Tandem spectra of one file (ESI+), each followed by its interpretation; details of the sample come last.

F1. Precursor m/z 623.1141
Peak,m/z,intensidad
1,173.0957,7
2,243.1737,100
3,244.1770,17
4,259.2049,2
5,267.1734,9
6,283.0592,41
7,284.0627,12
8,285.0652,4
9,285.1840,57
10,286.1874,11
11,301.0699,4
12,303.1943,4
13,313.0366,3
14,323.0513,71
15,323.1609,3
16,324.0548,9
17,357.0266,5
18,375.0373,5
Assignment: No annotation. RT = 43.8 min

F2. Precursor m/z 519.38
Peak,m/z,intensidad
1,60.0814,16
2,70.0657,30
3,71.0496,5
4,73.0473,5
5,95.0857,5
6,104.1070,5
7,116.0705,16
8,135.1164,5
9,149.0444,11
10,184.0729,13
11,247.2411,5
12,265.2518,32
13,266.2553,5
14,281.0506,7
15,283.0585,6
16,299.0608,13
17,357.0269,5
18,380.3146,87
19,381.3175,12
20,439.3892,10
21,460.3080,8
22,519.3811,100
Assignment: By mass alone: 149.0444 C5H9O5+, 135.1164 C10H15+, 116.0705 C5H10NO2+, 104.1070 C5H14NO+, 95.0857 C7H11+. RT = 43.9 min

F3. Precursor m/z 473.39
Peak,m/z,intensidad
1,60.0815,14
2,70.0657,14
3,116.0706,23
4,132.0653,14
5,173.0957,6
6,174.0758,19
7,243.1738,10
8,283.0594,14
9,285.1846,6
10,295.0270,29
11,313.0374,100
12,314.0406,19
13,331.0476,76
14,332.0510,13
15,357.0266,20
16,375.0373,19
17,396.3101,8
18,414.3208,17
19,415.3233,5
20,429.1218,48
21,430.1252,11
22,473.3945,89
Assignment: By mass alone: 174.0758 C7H12NO4+, 132.0653 C5H10NO3+, 116.0706 C5H10NO2+. RT = 43.9 min

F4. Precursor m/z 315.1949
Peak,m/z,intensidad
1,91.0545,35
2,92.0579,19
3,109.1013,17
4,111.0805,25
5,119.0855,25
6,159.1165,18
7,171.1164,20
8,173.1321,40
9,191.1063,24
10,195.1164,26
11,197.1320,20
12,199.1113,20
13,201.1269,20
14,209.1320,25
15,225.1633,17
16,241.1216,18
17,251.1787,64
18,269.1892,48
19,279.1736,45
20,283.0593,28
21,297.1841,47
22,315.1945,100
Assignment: By mass alone: 173.1321 C13H17+, 171.1164 C13H15+, 159.1165 C12H15+, 119.0855 C9H11+, 111.0805 C7H11O+, 109.1013 C8H13+, 91.0545 C7H7+. Often a marker: 91.0545 (benzyl or tropylium); isomers are possible. RT = 43.9 min

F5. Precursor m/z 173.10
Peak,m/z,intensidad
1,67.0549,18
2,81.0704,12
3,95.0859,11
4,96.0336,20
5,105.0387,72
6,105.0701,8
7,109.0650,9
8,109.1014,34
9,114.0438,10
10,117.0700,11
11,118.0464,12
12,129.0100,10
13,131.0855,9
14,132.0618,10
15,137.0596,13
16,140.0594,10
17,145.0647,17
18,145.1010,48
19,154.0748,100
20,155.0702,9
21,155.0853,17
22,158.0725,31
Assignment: By mass alone: 109.1014 C8H13+. RT = 44.0 min

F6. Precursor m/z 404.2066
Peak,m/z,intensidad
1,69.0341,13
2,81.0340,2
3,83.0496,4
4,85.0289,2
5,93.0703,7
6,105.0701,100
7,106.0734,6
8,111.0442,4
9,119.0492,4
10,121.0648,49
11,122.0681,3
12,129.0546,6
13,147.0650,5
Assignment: By mass alone: 129.0546 C6H9O3+, 121.0648 C8H9O+, 105.0701 C8H9+. RT = 44.0 min

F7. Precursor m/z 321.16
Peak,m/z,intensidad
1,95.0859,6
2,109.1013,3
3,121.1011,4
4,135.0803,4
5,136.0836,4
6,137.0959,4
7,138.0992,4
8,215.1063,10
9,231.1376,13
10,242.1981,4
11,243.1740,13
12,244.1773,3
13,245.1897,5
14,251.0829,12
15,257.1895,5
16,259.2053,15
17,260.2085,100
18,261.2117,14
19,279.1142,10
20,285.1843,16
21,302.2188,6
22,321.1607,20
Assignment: Probably not a sample metabolite as such: calcium adduct ion, CaC13H29O6+. Estimated probability 0.52. RT = 44.0 min

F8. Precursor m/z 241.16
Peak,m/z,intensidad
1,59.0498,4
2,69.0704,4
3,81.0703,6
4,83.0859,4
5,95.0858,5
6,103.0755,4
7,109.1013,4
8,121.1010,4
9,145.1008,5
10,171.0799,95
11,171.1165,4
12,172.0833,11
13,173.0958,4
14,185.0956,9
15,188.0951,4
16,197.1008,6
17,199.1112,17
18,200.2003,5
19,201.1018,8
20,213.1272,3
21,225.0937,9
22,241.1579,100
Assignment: By mass alone: 171.0799 C12H11O+, 95.0858 C7H11+. RT = 44.0 min

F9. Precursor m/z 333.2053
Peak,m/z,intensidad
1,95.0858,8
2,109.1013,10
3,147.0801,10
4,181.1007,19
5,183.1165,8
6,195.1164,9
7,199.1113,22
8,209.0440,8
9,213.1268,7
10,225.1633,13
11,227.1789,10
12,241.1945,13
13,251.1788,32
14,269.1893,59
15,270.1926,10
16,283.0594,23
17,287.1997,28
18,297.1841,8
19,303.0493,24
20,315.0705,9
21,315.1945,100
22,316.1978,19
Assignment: By mass alone: 109.1013 C8H13+, 95.0858 C7H11+. RT = 44.0 min

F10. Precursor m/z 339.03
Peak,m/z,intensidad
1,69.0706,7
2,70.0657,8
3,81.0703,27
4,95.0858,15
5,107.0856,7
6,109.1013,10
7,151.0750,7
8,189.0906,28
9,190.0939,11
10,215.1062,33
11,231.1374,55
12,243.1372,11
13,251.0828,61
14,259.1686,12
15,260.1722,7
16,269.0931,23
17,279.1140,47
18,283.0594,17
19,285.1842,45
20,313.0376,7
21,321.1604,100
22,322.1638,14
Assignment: By mass alone: 109.1013 C8H13+, 107.0856 C8H11+, 95.0858 C7H11+. RT = 44.0 min

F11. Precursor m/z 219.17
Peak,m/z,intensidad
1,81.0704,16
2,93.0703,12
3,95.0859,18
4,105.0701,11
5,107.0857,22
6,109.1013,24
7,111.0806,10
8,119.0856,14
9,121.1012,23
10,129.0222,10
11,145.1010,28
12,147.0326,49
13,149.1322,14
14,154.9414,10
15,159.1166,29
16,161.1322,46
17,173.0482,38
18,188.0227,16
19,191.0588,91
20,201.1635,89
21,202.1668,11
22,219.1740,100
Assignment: Unknown. RT = 44.1 min

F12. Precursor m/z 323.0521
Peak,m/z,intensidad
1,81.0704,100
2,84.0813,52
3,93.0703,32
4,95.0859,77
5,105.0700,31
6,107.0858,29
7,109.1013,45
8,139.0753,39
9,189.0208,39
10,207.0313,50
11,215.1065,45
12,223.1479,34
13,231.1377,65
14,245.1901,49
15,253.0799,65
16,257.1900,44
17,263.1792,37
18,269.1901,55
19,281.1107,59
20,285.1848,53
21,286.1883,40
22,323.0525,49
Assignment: By mass alone: 139.0753 C8H11O2+, 109.1013 C8H13+, 107.0858 C8H11+, 105.0700 C8H9+. RT = 44.1 min

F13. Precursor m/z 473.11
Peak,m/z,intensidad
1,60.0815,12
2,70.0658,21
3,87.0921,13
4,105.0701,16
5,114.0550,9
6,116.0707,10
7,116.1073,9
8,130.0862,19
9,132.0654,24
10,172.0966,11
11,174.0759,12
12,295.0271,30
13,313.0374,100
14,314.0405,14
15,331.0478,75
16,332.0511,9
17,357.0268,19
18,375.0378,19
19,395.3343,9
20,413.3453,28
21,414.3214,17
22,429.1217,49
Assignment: By mass alone: 174.0759 C7H12NO4+, 172.0966 C8H14NO3+, 132.0654 C5H10NO3+, 130.0862 C6H12NO2+, 116.1073 C6H14NO+, 116.0707 C5H10NO2+, 114.0550 C5H8NO2+, 105.0701 C8H9+. RT = 44.1 min

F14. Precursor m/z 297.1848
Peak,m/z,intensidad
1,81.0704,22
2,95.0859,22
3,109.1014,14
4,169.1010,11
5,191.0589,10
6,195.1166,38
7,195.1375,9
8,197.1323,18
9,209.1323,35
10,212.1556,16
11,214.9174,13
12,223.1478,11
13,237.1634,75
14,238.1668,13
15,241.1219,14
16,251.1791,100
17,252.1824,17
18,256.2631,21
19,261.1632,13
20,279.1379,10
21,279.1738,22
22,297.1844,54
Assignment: By mass alone: 169.1010 C13H13+, 109.1014 C8H13+. RT = 44.1 min

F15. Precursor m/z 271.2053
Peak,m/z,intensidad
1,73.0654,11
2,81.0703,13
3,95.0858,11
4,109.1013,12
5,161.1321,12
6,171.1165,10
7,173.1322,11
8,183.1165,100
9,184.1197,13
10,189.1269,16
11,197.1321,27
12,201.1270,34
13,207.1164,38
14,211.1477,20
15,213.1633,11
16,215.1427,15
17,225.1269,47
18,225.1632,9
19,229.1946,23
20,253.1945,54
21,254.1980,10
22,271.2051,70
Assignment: By mass alone: 173.1322 C13H17+, 171.1165 C13H15+, 161.1321 C12H17+, 109.1013 C8H13+, 95.0858 C7H11+. RT = 44.2 min

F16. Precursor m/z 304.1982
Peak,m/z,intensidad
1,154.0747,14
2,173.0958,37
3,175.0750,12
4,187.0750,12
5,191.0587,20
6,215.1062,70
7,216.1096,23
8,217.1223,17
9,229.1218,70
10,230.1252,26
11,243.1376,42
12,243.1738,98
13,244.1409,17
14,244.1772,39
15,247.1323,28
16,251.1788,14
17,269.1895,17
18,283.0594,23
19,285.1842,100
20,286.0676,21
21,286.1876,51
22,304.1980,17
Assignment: No annotation. RT = 44.2 min

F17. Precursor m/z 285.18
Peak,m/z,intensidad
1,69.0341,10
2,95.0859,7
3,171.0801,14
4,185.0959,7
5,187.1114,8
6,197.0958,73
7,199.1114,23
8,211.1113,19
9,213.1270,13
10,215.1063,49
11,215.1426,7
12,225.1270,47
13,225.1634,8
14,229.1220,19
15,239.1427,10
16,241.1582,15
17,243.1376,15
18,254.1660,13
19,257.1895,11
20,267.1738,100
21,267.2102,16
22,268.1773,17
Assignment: By mass alone: 95.0859 C7H11+. RT = 44.2 min

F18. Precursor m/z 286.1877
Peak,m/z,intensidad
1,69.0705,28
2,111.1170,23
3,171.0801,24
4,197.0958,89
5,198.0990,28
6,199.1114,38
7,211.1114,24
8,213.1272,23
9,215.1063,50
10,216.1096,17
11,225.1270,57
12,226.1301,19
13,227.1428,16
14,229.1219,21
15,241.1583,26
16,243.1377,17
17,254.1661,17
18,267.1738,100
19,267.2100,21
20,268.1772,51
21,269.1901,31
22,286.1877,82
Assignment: By mass alone: 111.1170 C8H15+. RT = 44.2 min

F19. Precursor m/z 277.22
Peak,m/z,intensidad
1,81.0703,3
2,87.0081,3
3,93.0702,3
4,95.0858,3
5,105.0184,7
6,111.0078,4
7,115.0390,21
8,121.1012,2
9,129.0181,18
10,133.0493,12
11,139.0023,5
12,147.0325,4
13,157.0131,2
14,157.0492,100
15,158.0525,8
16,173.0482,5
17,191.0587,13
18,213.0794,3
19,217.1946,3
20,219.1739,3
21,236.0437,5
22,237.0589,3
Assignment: Not annotated. RT = 44.3 min

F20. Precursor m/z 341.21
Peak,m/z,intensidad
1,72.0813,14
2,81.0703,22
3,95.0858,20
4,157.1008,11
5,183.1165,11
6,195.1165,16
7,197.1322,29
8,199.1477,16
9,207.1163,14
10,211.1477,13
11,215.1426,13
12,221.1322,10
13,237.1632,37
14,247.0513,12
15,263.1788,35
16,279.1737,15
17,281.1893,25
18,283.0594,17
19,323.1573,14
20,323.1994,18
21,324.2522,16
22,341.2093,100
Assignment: By mass alone: 157.1008 C12H13+, 95.0858 C7H11+. RT = 44.3 min

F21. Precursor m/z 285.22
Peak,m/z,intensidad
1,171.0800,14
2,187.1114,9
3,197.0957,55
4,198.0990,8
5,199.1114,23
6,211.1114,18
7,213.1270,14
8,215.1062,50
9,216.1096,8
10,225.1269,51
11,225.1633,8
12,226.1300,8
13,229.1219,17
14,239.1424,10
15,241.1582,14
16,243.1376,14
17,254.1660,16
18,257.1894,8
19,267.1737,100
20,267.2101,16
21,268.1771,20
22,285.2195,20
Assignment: No confident match or formula. RT = 44.3 min

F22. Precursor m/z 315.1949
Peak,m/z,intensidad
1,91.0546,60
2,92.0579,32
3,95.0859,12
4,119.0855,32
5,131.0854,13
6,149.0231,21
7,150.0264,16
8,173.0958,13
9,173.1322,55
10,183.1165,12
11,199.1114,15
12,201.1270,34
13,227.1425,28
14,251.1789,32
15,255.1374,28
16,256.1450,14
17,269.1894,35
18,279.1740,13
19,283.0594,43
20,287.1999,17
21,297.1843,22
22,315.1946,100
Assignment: By mass alone: 173.1322 C13H17+, 131.0854 C10H11+, 119.0855 C9H11+, 95.0859 C7H11+, 91.0546 C7H7+. Often a marker: 91.0546 (benzyl or tropylium); isomers are possible. RT = 44.3 min

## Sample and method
Sample origin: Aspergillus wentii
Instrument: Q Exactive
Dataset: FAC-MS A terreus
